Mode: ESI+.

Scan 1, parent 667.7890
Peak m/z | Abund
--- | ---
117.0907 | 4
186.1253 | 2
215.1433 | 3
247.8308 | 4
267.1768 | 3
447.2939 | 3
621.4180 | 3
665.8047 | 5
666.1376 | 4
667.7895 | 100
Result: Likely inorganic or metal-containing ion. This scan alone may not settle the call. (p = 0.78). RT 10.1 min.

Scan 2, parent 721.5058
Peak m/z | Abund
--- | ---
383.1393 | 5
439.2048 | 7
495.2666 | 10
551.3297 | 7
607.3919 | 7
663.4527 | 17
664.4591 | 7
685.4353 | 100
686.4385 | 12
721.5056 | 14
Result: Best ion formula, uncertain: C44H70N2O4P+. Another ion of the same compound would help confirm this. Much of the strong signal is not assigned to this ion. RT 10.3 min.

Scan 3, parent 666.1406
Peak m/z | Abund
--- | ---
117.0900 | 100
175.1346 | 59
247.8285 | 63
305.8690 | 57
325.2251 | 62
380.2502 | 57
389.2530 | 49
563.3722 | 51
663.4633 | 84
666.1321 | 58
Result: Likely inorganic or metal-containing ion. This scan alone may not settle the call. (p = 0.78). RT 9.9 min.

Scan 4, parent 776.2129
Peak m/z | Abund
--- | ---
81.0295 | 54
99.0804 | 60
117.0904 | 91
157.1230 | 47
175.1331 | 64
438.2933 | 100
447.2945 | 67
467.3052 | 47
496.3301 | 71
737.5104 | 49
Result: By mass alone: 99.0804 C6H11O+. RT 9.9 min.

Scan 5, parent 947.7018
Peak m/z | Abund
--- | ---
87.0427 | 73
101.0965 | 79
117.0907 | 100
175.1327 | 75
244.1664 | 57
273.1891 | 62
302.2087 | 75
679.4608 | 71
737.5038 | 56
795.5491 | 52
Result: By mass alone: 117.0907 C6H13O2+, 101.0965 C6H13O+. RT 9.8 min.

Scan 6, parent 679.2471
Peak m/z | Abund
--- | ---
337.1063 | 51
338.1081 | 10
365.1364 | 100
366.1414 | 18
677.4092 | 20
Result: Formula candidates: C33H40N2NaO12+ (score 0.23, explains 60%). RT 10.0 min.

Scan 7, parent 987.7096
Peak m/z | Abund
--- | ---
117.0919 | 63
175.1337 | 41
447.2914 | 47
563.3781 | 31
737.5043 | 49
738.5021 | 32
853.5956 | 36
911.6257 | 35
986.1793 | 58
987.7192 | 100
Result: Unknown. RT 10.0 min.

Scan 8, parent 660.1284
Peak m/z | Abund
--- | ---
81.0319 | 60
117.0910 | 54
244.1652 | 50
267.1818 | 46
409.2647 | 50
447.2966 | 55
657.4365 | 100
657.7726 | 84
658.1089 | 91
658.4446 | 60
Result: By mass alone: 117.0910 C6H13O2+. RT 10.0 min.

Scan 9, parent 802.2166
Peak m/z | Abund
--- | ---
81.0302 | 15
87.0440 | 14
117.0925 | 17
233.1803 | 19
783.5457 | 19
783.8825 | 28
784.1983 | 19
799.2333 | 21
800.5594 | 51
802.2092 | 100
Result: By mass alone: 87.0440 C4H7O2+. RT 10.1 min.

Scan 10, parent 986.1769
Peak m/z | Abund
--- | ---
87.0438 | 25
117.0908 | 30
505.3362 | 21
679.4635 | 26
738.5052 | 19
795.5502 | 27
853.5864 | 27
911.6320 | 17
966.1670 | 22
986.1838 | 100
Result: Losses from the precursor: HF to 966.1670. By mass alone: 117.0908 C6H13O2+, 87.0438 C4H7O2+. RT 10.1 min.

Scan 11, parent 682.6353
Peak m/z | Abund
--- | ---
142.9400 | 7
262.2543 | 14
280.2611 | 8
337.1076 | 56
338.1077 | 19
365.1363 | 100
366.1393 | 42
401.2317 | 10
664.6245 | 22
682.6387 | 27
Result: Ion formula C42H84NO5+; adduct and structure open. RT 9.7 min.

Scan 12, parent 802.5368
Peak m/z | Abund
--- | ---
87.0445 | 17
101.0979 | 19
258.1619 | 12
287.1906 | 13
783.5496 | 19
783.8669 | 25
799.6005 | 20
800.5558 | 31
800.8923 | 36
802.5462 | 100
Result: By mass alone: 87.0445 C4H7O2+. RT 10.1 min.

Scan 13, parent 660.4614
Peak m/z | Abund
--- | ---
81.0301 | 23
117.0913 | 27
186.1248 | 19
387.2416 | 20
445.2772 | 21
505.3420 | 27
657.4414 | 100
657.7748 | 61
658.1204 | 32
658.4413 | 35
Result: By mass alone: 117.0913 C6H13O2+. RT 9.9 min.

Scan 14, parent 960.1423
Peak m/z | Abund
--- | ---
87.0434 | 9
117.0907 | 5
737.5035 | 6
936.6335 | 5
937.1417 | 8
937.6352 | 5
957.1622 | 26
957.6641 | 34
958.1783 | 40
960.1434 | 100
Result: By mass alone: 117.0907 C6H13O2+, 87.0434 C4H7O2+. RT 9.9 min.

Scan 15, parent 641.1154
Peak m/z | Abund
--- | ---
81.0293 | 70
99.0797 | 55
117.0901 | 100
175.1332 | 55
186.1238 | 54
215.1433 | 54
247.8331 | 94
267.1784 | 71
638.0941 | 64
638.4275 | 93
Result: Best ion formula, uncertain: C30H25O16+. This scan alone may not settle the call. Much of the strong signal is not assigned to this ion. RT 9.8 min.

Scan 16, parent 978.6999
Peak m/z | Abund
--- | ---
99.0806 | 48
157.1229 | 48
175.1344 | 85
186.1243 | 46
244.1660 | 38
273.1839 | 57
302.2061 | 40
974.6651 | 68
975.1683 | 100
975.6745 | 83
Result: By mass alone: 99.0806 C6H11O+. RT 10.0 min.

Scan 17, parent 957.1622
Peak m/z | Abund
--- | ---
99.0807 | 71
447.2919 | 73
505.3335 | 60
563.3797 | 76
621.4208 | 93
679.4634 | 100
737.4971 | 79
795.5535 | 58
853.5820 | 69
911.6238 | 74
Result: By mass alone: 99.0807 C6H11O+. RT 9.8 min.

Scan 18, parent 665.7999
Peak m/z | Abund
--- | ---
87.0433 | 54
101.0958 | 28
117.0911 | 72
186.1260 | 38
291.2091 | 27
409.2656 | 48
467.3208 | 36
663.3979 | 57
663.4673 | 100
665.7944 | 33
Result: Likely inorganic or metal-containing ion. This scan alone may not settle the call. (p = 0.76). RT 9.9 min.

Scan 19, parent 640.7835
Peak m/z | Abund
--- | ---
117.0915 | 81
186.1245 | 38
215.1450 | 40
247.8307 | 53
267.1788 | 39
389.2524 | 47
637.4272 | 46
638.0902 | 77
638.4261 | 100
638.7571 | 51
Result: By mass alone: 117.0915 C6H13O2+. RT 9.7 min.

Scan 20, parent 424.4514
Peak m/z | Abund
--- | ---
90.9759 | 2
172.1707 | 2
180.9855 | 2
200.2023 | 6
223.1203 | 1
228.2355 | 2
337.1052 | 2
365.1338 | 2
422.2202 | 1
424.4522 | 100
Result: Best ion formula, uncertain: C28H58NO+. This scan alone may not settle the call. RT 9.9 min.

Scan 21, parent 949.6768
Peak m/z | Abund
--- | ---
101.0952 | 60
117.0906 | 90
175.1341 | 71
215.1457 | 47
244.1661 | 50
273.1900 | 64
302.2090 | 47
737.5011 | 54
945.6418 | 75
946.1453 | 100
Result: No annotation. RT 9.8 min.

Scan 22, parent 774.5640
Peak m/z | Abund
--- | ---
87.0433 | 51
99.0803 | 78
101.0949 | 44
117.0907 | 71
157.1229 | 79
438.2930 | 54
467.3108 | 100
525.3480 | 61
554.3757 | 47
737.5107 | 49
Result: By mass alone: 117.0907 C6H13O2+, 99.0803 C6H11O+, 87.0433 C4H7O2+. RT 9.9 min.

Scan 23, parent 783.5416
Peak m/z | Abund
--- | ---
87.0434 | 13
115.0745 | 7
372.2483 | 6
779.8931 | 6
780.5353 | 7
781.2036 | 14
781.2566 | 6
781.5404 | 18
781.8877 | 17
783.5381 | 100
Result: By mass alone: 87.0434 C4H7O2+. RT 9.7 min.

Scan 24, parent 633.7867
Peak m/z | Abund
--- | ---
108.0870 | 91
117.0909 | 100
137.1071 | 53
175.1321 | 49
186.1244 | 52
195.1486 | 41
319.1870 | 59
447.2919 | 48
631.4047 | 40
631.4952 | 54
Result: By mass alone: 137.1071 C8H13N2+, 117.0909 C6H13O2+. RT 9.8 min.

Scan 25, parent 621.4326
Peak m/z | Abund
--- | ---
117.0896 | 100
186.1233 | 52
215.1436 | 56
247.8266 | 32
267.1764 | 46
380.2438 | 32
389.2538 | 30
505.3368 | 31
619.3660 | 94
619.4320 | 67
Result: No annotation. RT 9.5 min.

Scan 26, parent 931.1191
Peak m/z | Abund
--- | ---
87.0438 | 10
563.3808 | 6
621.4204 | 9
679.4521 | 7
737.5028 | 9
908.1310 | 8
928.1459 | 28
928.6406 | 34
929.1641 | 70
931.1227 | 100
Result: By mass alone: 87.0438 C4H7O2+. RT 9.7 min.

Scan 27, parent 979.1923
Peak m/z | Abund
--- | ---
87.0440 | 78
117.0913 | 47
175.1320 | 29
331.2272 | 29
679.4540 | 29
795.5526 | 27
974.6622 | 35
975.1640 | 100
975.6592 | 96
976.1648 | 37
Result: By mass alone: 117.0913 C6H13O2+, 87.0440 C4H7O2+. RT 10.0 min.

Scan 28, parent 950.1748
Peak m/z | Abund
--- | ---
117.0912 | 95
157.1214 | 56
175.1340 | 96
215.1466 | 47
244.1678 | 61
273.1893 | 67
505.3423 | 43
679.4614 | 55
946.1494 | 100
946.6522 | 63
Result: By mass alone: 117.0912 C6H13O2+. RT 9.8 min.

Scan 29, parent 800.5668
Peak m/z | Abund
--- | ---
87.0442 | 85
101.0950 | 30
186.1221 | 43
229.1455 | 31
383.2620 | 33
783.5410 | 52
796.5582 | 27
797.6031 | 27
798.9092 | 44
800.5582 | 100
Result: Losses from the precursor: NH3 to 783.5410. By mass alone: 87.0442 C4H7O2+. RT 10.1 min.

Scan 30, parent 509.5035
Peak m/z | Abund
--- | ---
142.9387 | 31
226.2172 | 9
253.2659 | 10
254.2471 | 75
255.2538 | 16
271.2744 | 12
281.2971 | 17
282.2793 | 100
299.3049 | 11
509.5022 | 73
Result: [M+H]+ of C32H64N2O2; a weak lead is N-[2-(tetradecanoylamino)ethyl]hexadecanamide, CCCCCCCCCCCCCCCC(=O)NCCNC(=O)CCCCCCCCCCCCC or something close to it. This scan alone may not settle the call. (p = 0.62). RT 9.7 min.
Possible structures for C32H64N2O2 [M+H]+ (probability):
  N-[2-(tetradecanoylamino)ethyl]hexadecanamide, CCCCCCCCCCCCCCCC(=O)NCCNC(=O)CCCCCCCCCCCCC, p=62%
  other, p=38%
Peak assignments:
  226.2172 C14H28NO+
  254.2471 C16H32NO+
  271.2744 C16H35N2O+
  282.2793 C18H36NO+
  299.3049 C18H39N2O+
  509.5022 C32H65N2O2+ precursor

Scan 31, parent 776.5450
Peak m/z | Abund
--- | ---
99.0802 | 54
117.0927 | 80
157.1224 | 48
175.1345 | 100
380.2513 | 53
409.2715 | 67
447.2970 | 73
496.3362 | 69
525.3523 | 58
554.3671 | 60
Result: By mass alone: 157.1224 C9H17O2+, 99.0802 C6H11O+. RT 9.8 min.

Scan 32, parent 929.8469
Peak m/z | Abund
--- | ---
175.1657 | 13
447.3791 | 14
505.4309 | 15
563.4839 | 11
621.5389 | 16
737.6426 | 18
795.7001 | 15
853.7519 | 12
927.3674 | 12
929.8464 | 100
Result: No confident match or formula. RT 9.6 min.

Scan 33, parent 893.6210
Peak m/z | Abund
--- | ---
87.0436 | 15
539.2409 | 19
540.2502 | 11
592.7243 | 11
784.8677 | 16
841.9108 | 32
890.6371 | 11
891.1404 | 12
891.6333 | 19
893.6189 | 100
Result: By mass alone: 87.0436 C4H7O2+. RT 10.1 min.

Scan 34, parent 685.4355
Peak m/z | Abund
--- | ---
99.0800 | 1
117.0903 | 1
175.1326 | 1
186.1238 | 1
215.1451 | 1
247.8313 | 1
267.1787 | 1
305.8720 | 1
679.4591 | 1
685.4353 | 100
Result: Best ion formula, uncertain: C42H63NaO4P+. Another ion of the same compound would help confirm this. RT 10.3 min.

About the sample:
Organism: Homo sapiens
Mass spectrometer: maXis
Preparation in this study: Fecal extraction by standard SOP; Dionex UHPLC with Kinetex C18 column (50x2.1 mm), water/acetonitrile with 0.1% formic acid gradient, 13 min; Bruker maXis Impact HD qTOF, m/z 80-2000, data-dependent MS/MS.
Sample: material: feces
Dataset: Danone fermentation study
Repository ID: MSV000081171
